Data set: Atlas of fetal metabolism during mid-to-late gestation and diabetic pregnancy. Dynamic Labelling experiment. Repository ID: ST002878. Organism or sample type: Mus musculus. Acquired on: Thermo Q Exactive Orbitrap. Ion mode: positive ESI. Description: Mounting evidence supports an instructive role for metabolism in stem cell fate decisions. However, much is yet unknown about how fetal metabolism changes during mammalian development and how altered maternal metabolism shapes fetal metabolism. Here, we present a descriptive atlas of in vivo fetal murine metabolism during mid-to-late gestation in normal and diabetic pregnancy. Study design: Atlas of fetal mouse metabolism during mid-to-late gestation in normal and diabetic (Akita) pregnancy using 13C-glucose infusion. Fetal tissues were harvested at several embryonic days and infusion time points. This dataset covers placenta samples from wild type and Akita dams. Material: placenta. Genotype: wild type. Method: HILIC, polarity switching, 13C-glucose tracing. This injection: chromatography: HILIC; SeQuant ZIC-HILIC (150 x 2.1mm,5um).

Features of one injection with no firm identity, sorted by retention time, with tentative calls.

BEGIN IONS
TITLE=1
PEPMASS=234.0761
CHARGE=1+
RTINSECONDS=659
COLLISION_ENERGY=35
144.993 100 C3H6NaO3S+ loss of C4H11NO
234.076 32 C7H17NNaO4S+ precursor
186.019 22
112.073 22 C4H11NNaO+ loss of C3H6O3S
163.003 5 C3H8NaO4S+ loss of C4H9N
58.904 3
51.938 2
60.024 2
END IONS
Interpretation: Tentatively C[N+](C)(CCO)CCCS(=O)(=O)[O-] (C7H17NO4S, [M+Na]+). Class: Organic sulfonic acids and derivatives. Confidence 0.52.
Chance of each structure for C7H17NO4S [M+Na]+: 0.52 C[N+](C)(CCO)CCCS(=O)(=O)[O-]; 0.48 other

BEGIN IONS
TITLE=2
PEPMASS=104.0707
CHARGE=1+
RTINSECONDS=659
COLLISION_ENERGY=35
58.066 100 C3H8N+ loss of CH2O2
104.071 53 C4H10NO2+ precursor
86.060 25 C4H8NO+ loss of H2O
60.081 23 C3H10N+ loss of CO2
85.930 12
95.063 11
END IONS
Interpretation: C4H10NO2+; most likely C4H9NO2 as [M+H]+. No structure assigned. Confidence 0.71.

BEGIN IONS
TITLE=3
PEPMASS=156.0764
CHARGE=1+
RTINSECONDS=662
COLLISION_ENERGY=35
110.071 100 C5H8N3+ loss of CH2O2
95.061 18 C5H7N2+ loss of CH3NO2
156.077 17 C6H10N3O2+ precursor
62.369 4
106.656 4
87.264 4
61.363 4
63.837 4
61.354 4
END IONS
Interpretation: Likely histidine, NC(Cc1c[nH]cn1)C(=O)O or a close isomer (C6H9N3O2, [M+H]+). Class: Carboxylic acids and derivatives. Confidence 0.77.
Chance of each structure for C6H9N3O2 [M+H]+: 0.37 histidine, NC(Cc1c[nH]cn1)C(=O)O; 0.03 NC(Cc1cn2n1C2)C(=O)O; 0.03 2-amino-3-(4H-pyrazol-3-yl)propanoic acid, NC(CC1=NN=CC1)C(=O)O; 0.57 other

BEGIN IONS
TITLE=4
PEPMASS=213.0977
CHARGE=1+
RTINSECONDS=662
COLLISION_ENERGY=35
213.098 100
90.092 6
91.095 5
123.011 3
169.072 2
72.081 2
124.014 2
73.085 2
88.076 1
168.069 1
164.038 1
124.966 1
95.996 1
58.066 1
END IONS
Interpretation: Ion formula C7H18NO4S+; adduct and structure open. Class: Organic sulfonic acids and derivatives. The selected precursor is its M+1 isotope peak. Confidence 0.98.

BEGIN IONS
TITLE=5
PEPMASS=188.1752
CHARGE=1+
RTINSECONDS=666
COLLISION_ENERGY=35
72.081 100 C4H10N+ loss of C5H12N2O
100.076 98 C5H10NO+ loss of C4H12N2
171.149 29 C9H19N2O+ loss of NH3
117.103 9 C5H13N2O+ loss of C4H9N
188.176 6 C9H22N3O+ precursor
88.116 5
75.034 5
83.028 4
END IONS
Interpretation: Tentatively N1-Acetylspermidine, CC(=O)NCCCNCCCCN (C9H21N3O, [M+H]+). Class: Carboximidic acids and derivatives. Confidence 0.51.
Chance of each structure for C9H21N3O [M+H]+: 0.51 N1-Acetylspermidine, CC(=O)NCCCNCCCCN; 0.06 N8-Acetylspermidine, CC(=O)NCCCCNCCCN; 0.43 other

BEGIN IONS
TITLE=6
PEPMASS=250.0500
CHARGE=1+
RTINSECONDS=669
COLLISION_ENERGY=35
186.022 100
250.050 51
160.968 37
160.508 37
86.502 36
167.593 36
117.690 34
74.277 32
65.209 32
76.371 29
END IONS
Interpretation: Ion formula C7H17KNO4S+; adduct and structure open. This ion alone may not settle the call. Much of the strong signal is not assigned to this ion.

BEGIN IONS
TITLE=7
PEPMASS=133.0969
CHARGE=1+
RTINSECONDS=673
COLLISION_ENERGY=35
70.066 100 C4H8N+ loss of CH5NO2
116.071 57 C5H10NO2+ loss of NH3
115.087 6 C5H11N2O+ loss of H2O
63.078 3
END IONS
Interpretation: [M+H]+ of C5H12N2O2, probably Ornithine, NCCCC(N)C(=O)O. Class: Carboxylic acids and derivatives. Confidence 0.83.
Chance of each structure for C5H12N2O2 [M+H]+: 0.83 Ornithine, NCCCC(N)C(=O)O; 0.17 other

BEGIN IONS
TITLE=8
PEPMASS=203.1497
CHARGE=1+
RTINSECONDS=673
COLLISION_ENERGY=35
203.150 100 C8H19N4O2+ precursor
116.071 74 C5H10NO2+ loss of C3H9N3
70.066 62 C4H8N+ loss of C4H11N3O2
88.087 54 C3H10N3+ loss of C5H9NO2
158.128 46 C7H16N3O+ loss of CH3NO
71.061 16 C3H7N2+ loss of C5H12N2O2
158.092 10 C6H12N3O2+ loss of C2H7N
115.087 9 C5H11N2O+ loss of C3H8N2O
72.081 7 C4H10N+ loss of C4H9N3O2
172.108 6 C7H14N3O2+ loss of CH5N
133.097 6 C5H13N2O2+ loss of C3H6N2
112.087 2
108.147 2
END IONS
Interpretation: [M+H]+ of C8H18N4O2; a weak lead is Symmetric dimethylarginine, CN=C(NC)NCCCC(N)C(=O)O or something close to it. Class: Carboxylic acids and derivatives. Confidence 0.70.
Chance of each structure for C8H18N4O2 [M+H]+: 0.41 Symmetric dimethylarginine, CN=C(NC)NCCCC(N)C(=O)O; 0.12 N,N-dimethylarginine, [H]N=C(NCCCC(N)C(=O)O)N(C)C; 0.47 other

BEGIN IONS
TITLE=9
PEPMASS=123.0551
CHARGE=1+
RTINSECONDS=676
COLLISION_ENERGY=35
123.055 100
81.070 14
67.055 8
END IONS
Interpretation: Ion formula C6H7N2O+; adduct and structure open. A better scan would help confirm this. The spectrum may be mixed.

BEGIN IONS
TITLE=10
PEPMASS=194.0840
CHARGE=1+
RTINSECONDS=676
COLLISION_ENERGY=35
72.081 100 C4H10N+ loss of C3H6O3S
194.084 91 C7H16NO3S+ precursor
123.011 33 C3H7O3S+ loss of C4H9N
147.080 11
164.037 10 C5H10NO3S+ loss of C2H6
71.073 7
135.043 5
166.923 3
END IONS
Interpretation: Tentative composition C7H16NO3S+. Confidence 0.77.

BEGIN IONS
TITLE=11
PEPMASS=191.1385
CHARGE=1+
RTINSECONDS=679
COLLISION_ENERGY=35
84.081 100 C5H10N+ loss of C3H9NO3
130.086 62 C6H12NO2+ (piece *CCCCC(N)C(=O)O)
191.139 18 C8H19N2O3+ precursor
128.107 7 C7H14NO+ loss of CH5NO2
146.118 6 C7H16NO2+ loss of CH3NO
163.058 2
END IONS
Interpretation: [M+H]+ of C8H18N2O3, probably 2-amino-6-(2-hydroxyethylamino)hexanoic acid, NC(CCCCNCCO)C(=O)O. Class: Carboxylic acids and derivatives. Confidence 0.74.
Chance of each structure for C8H18N2O3 [M+H]+: 0.74 2-amino-6-(2-hydroxyethylamino)hexanoic acid, NC(CCCCNCCO)C(=O)O; 0.26 other

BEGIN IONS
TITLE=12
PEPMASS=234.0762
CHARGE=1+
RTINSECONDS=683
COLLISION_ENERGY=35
144.993 100 C3H6NaO3S+ loss of C4H11NO
234.076 32 C7H17NNaO4S+ precursor
186.019 21
112.074 18 C4H11NNaO+ loss of C3H6O3S
130.981 3
59.922 3
END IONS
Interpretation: Tentatively C[N+](C)(CCO)CCCS(=O)(=O)[O-] (C7H17NO4S, [M+Na]+). Class: Organic sulfonic acids and derivatives. Confidence 0.52.
Chance of each structure for C7H17NO4S [M+Na]+: 0.52 C[N+](C)(CCO)CCCS(=O)(=O)[O-]; 0.48 other

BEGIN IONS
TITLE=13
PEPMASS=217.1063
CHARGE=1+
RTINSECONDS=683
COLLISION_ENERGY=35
155.070 100 C8H11O3+ loss of C2H6O2
173.081 77 C8H13O4+ loss of C2H4O
111.044 43 C6H7O2+ loss of C4H10O3
129.055 28 C6H9O3+ loss of C4H8O2
217.107 28 C10H17O5+ precursor
101.060 28 C5H9O2+ loss of C5H8O3
83.050 25 C5H7O+ loss of C5H10O4
95.107 19
62.982 18
132.945 17
78.098 15
53.982 15
END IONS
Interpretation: C10H17O5+; most likely C10H16O5 as [M+H]+. No structure assigned. Confidence 0.78.
Chance of each structure: 0.30 Lactone G (AA-DEG), O=C1CCCCC(=O)OCCOCCO1 as [M+H]+; 0.17 bis(2-hydroxyethyl) hexanedioate, O=C(CCCCC(=O)OCCO)OCCO as [M+H-H2O]+; 0.53 other

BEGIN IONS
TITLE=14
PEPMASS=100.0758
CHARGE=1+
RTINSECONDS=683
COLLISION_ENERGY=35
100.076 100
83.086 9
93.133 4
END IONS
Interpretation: Ion formula C5H10NO+; adduct and structure open. A better scan would help confirm this.

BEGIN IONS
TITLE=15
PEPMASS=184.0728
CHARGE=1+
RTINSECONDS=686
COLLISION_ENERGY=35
184.073 100 C5H15NO4P+ precursor
86.097 69 C5H12N+ loss of H3PO4
125.000 41 C2H6O4P+ loss of C3H9N
177.883 12
65.082 9
END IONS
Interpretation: Tentative composition C5H15NO4P+. Class: Organic phosphoric acids and derivatives. Confidence 0.68.

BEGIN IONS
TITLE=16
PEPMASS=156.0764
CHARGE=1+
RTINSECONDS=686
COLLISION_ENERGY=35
110.071 100 C5H8N3+ loss of CH2O2
156.077 27 C6H10N3O2+ precursor
95.061 18 C5H7N2+ loss of CH3NO2
77.944 7
END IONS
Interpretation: C6H10N3O2+; most likely C6H9N3O2 as [M+H]+. No structure assigned. Confidence 0.77.
Chance of each structure for C6H9N3O2 [M+H]+: 0.38 histidine, NC(Cc1c[nH]cn1)C(=O)O; 0.07 3-Imidazolyl-alanine, NC(Cc1ncc[nH]1)C(=O)O; 0.04 Cc1ncc(N)n1CC(=O)O (in silico); 0.51 other
